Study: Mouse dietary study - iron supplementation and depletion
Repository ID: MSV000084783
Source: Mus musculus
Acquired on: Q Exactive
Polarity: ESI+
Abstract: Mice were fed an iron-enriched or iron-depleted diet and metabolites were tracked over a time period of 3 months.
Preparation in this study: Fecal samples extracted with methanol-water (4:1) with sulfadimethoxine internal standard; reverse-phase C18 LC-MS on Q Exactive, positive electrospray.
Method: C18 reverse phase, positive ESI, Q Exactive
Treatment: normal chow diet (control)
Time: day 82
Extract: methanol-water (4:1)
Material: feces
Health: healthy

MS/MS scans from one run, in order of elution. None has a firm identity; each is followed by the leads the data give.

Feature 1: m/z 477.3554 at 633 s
81.071 <105> = C6H9+
95.086 <111> = C7H11+
107.086 <98> = C8H11+
109.102 <112> = C8H13+
123.117 <83> = C9H15+
135.080 <72> = C9H11O+
135.116 <65> = C10H15+
163.075 <183> = C10H11O2+
165.091 <999> = C10H13O2+
459.346 <219>
ID: Likely formula C29H48O5 ([M+H]+, ion C29H49O5+). Estimated probability 0.90.
Structure candidates for C29H48O5 [M+H]+, most likely first: CC1=C(C)C(=O)C(CCC(C)(O)CCCC(C)CCCC(C)CCCC(C)C(=O)O)=C(C)C1=O 30% | not listed 70%

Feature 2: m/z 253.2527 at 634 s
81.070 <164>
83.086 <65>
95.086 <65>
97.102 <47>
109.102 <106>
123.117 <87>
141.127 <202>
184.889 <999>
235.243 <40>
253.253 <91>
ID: The ion is C17H33O+. Much of the strong signal is not assigned to this ion.

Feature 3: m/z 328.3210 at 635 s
81.071 <110> = C6H9+
83.086 <65> = C6H11+
85.102 <142> = C6H13+
95.086 <175> = C7H11+
97.102 <72> = C7H13+
109.102 <94> = C8H13+
123.117 <45> = C9H15+
310.311 <263> = C20H40NO+ loss of H2O
311.295 <755> = C20H39O2+ loss of NH3
328.321 <999> = precursor
ID: Likely NAE 18:0, CCCCCCCCCCCCCCCCCC(=O)NCCO or a close isomer (C20H41NO2, [M+H]+). Estimated probability 0.82.
Structure candidates for C20H41NO2 [M+H]+, most likely first: NAE 18:0, CCCCCCCCCCCCCCCCCC(=O)NCCO 82% | not listed 18%
